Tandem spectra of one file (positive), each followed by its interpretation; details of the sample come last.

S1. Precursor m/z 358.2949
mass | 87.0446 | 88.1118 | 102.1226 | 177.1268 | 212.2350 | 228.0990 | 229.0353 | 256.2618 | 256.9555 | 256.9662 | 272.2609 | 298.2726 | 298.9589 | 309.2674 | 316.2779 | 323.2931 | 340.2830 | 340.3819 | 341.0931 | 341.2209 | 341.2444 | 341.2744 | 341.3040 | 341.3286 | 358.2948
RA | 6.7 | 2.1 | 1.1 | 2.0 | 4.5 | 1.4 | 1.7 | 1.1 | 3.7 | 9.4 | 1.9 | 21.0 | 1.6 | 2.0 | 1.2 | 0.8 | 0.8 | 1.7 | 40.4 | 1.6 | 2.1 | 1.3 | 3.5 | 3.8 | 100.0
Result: Tentative composition C20H40NO4+. Eluted at 2.8 min.

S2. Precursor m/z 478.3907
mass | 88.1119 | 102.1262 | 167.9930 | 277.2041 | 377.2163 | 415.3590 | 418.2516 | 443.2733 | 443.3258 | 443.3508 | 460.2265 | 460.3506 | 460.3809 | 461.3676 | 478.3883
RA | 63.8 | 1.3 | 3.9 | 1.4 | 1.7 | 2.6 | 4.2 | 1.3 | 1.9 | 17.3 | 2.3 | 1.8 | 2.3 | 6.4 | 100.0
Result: Tentative composition C29H52NO4+. A better scan would help confirm this. Eluted at 2.8 min.
Peaks: 88.1119 = C5H14N+; 443.3508 = C29H47O3+ loss of H2O + NH3; 478.3883 = C29H52NO4+ (precursor)

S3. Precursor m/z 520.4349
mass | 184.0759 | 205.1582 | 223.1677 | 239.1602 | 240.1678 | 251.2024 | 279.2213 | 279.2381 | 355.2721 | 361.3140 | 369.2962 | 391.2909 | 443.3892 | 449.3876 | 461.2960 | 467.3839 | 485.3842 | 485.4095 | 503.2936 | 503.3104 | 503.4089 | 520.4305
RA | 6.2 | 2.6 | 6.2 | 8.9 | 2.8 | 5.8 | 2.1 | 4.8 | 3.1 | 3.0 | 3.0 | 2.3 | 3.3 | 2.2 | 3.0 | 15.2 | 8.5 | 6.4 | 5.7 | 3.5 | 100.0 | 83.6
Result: Candidate ion formulas, none certain: C32H58NO4+ 0.69. The first would be C32H54O4 as [M+NH4]+. If C32H58NO4+: assigned ions: 503.4089 C32H55O4+, 223.1677 C14H23O2+, 184.0759 C12H10NO+. Eluted at 2.9 min.

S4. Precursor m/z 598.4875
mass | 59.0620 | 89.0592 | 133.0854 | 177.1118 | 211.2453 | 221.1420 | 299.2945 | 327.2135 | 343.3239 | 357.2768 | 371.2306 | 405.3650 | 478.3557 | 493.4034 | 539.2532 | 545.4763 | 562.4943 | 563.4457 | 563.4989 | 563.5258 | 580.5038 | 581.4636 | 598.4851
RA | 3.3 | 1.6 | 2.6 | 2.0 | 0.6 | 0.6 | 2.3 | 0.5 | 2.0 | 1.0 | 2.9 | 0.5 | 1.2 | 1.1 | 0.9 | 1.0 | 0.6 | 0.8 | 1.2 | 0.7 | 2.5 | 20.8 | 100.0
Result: Tentatively CCCCCCCCCCCCCCCOCCOCCOCCOCCOCCOCCOCCOCCO or a related isomer (C31H64O9, [M+NH4]+). A better scan would help confirm this. Eluted at 2.9 min.
Candidates for C31H64O9 [M+NH4]+, with the chance of each: CCCCCCCCCCCCCCCOCCOCCOCCOCCOCCOCCOCCOCCO, p=54%; not listed, p=46%
Peaks: 299.2945 = C19H39O2+; 581.4636 = C31H65O9+ loss of NH3; 598.4851 = C31H68NO9+ (precursor)

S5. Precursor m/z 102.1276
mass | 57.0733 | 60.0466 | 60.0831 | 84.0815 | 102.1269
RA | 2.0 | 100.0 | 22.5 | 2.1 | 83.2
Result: Tentative composition C6H16N+. Eluted at 2.9 min.

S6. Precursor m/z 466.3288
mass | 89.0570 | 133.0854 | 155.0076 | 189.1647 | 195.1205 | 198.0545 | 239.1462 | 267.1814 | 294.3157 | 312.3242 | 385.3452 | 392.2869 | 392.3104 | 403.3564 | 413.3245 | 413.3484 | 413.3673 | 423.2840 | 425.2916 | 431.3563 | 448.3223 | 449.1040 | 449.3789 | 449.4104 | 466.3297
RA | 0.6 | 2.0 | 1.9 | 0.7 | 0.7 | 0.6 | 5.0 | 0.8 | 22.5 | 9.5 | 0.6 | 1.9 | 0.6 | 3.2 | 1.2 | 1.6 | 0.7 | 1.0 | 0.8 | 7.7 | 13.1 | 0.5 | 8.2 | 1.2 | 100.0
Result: The ion is C23H49NO6P+. A better scan would help confirm this. Eluted at 2.9 min.

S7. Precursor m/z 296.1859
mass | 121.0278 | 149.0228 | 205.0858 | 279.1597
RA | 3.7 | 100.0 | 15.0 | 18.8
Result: Likely Dibutyl phthalate, CCCCOC(=O)c1ccccc1C(=O)OCCCC or a close isomer (C16H22O4, [M+NH4]+). Eluted at 2.9 min.
Candidates for C16H22O4 [M+NH4]+, with the chance of each: Dibutyl phthalate, CCCCOC(=O)c1ccccc1C(=O)OCCCC, p=45%; Diisobutyl phthalate, CC(C)COC(=O)c1ccccc1C(=O)OCC(C)C, p=3%; not listed, p=52%
Peaks: 149.0228 = C8H5O3+; 279.1597 = C16H23O4+ loss of NH3

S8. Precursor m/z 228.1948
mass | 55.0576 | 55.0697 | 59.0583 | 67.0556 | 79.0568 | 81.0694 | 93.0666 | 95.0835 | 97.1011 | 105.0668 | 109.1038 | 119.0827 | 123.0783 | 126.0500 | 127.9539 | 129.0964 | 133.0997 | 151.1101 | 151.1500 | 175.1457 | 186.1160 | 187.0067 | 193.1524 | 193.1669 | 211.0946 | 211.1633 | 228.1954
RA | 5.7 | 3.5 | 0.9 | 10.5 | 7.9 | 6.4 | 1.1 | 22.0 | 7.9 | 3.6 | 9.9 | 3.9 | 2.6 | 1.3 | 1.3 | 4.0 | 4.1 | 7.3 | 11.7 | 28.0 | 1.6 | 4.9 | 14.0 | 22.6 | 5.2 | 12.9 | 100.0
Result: The ion is C13H26NO2+. A better scan would help confirm this. Eluted at 3.0 min.

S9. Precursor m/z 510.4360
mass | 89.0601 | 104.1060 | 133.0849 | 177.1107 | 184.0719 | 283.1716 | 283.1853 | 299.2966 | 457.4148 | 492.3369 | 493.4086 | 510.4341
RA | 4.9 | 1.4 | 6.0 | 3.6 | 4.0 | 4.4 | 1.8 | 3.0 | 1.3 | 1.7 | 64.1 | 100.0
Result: Mass differences fit NH3 to 493.4086. Low-mass fragments fit 89.0601 C4H9O2+. Eluted at 3.0 min.

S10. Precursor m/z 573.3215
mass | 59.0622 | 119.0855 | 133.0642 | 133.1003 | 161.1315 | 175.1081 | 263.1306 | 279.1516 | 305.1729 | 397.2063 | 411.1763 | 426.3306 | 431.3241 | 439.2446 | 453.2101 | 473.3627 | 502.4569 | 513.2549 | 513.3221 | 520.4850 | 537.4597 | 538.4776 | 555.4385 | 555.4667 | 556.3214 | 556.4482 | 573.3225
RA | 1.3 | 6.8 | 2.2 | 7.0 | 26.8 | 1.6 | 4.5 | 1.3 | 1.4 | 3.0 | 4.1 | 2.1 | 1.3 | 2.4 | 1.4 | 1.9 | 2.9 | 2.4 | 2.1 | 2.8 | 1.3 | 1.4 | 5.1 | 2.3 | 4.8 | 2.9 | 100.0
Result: Low-mass fragments fit 161.1315 C12H17+, 133.1003 C10H13+, 119.0855 C9H11+. Eluted at 3.1 min.

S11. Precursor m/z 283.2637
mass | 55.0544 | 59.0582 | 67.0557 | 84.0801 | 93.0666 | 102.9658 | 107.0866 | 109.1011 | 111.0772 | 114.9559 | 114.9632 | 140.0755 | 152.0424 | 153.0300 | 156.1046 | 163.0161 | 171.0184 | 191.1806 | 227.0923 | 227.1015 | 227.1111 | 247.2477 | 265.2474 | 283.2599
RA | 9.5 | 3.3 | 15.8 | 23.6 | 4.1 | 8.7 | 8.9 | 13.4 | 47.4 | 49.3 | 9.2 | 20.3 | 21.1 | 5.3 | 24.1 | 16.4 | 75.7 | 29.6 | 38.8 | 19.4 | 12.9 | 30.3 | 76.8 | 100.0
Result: Low-mass fragments fit 109.1011 C8H13+, 55.0544 C4H7+. Eluted at 3.1 min.

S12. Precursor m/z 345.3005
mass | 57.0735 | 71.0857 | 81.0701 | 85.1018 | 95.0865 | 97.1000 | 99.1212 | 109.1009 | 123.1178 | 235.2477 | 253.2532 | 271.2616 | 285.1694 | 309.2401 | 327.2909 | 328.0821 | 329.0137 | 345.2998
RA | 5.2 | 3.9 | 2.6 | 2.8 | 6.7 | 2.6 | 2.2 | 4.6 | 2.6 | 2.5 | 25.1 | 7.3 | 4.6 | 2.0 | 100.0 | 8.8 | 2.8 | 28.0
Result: Tentative composition C20H41O4+. A better scan would help confirm this. Eluted at 3.1 min.

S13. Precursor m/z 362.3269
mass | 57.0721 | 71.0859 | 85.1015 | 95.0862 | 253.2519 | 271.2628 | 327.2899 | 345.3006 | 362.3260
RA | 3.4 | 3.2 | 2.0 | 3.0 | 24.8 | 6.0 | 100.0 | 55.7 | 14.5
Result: Probably MG 17:0, C20H40O4, as [M+NH4]+. Eluted at 3.1 min.
Peaks: 253.2519 = C17H33O+; 271.2628 = C17H35O2+ loss of C3H9NO2; 327.2899 = C20H39O3+ loss of H2O + NH3; 345.3006 = C20H41O4+ loss of NH3; 362.3260 = C20H44NO4+ (precursor)

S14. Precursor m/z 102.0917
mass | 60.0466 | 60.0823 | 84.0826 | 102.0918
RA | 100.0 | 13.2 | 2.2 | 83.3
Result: Tentative composition C5H12NO+. Eluted at 3.2 min.

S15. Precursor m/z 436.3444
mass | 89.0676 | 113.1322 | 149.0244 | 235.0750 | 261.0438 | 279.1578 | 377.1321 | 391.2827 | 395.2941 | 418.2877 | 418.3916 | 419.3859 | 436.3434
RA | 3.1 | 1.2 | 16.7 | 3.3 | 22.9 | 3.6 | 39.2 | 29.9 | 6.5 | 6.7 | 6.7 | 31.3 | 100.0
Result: Likely formula C26H42O4 ([M+NH4]+, ion C26H46NO4+). Eluted at 3.4 min.

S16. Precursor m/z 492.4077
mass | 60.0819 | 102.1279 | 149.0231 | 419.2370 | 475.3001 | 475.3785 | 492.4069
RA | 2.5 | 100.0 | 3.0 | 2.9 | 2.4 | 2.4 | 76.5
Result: Candidate ion formulas, none certain: C27H58NO4S+ 0.28. Low-mass fragments fit 102.1279 C6H16N+. Eluted at 3.4 min.

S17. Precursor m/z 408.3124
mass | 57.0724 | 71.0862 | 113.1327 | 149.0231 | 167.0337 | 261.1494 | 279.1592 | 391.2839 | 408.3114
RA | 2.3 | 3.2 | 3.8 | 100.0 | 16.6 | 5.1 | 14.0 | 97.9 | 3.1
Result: Likely formula C24H38O4 ([M+NH4]+, ion C24H42NO4+). Class: Benzene and substituted derivatives. Eluted at 3.4 min.
Candidates for C24H38O4 [M+NH4]+, with the chance of each: Bis(2-ethylhexyl) terephthalate, CCCCC(CC)COC(=O)c1ccc(C(=O)OCC(CC)CCCC)cc1, p=30%; bis(2-ethylhexyl) benzene-1,3-dicarboxylate, CCCCC(CC)COC(=O)c1cccc(C(=O)OCC(CC)CCCC)c1, p=9%; dioctyl benzene-1,4-dicarboxylate, CCCCCCCCOC(=O)c1ccc(C(=O)OCCCCCCCC)cc1, p=6%; bis(6-methylheptyl) benzene-1,3-dicarboxylate, CC(C)CCCCCOC(=O)c1cccc(C(=O)OCCCCCC(C)C)c1, p=4%; dioctyl benzene-1,3-dicarboxylate, CCCCCCCCOC(=O)c1cccc(C(=O)OCCCCCCCC)c1, p=4%; not listed, p=47%
Peaks: 149.0231 = C8H5O3+; 167.0337 = C8H7O4+; 279.1592 = C16H23O4+; 391.2839 = C24H39O4+ loss of NH3; 408.3114 = C24H42NO4+ (precursor)

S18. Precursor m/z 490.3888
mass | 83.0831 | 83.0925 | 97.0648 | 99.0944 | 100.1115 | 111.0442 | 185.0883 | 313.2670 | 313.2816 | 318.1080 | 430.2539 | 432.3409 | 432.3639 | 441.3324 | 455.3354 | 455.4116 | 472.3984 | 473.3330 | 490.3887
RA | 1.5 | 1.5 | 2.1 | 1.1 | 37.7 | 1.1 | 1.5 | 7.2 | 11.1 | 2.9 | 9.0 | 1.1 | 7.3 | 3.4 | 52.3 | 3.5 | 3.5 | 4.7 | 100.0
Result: Tentative composition C30H52NO4+. A better scan would help confirm this. Eluted at 3.4 min.

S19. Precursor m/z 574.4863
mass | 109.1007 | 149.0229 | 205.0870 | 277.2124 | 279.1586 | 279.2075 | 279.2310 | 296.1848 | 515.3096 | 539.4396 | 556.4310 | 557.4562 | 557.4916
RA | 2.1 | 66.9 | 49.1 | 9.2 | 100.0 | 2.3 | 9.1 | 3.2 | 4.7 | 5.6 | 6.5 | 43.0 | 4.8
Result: Candidate ion formulas, none certain: C33H68NO4S+ 0.23. Mass differences fit NH3 to 557.4562. Eluted at 3.4 min.

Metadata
Species named by the depositors: Homo sapiens
This injection: method: reversed-phase LC-MS QTOF positive mode; clinical group: Pre-diabetic; neuropathy: no neuropathy
Title: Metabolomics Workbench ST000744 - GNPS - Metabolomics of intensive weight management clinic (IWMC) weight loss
